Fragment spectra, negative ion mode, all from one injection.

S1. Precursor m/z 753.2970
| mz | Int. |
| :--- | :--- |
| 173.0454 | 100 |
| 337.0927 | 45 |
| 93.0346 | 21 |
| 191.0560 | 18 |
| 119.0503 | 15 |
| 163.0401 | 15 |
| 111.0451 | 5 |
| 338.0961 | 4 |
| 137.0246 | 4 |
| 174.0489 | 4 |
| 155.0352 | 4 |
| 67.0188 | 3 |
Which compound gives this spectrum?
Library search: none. Formula candidates: C36H49O17- (score 0.89, explains 96%). The first would be C36H50O17 as [M-H]-. Assuming C36H49O17-: fragment formulas: 337.0927 C16H17O8-, 191.0560 C7H11O6-, 173.0454 C7H9O5-, 163.0401 C9H7O3-, 137.0246 C7H5O3-, 119.0503 C8H7O-, 111.0451 C6H7O2-, 93.0346 C6H5O-. CE 27.5.

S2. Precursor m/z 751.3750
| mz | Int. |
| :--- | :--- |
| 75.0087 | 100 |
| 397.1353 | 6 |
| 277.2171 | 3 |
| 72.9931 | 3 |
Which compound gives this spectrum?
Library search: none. Formula candidates: C35H59O17- (score 0.79, explains 89%). Assuming C35H59O17-: peaks explained: 397.1353 C15H25O12-, 75.0087 C2H3O3-. CE 27.5.

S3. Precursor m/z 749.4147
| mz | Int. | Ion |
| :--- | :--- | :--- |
| 749.4146 | 100 | C37H65O13S- (precursor) |
| 80.9652 | 72 | HO3S- |
| 225.0074 | 21 | C6H9O7S- |
| 94.9809 | 19 | CH3O3S- |
| 164.9863 | 13 | C4H5O5S- |
| 79.9574 | 13 |  |
| 71.0138 | 7 | C3H3O2- |
| 78.9860 | 7 | CH3O2S- |
| 134.9758 | 7 | C3H3O4S- |
| 148.9914 | 6 | C4H5O4S- |
| 152.9863 | 6 | C3H5O5S- |
| 122.9758 | 5 | C2H3O4S- |
| 206.9968 | 4 | C6H7O6S- |
| 125.0246 | 3 | C6H5O3- |
What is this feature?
A weak lead: SQDG 28:2;O, C37H66O13S, [M-H]-. (p = 0.54). CE 27.5.

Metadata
Species named by the depositors: Biancaea decapetala
Acquired on: Q Exactive
Data set: Reference metabolome of Biancaea decapetala, several tissues, redundant spectra removed
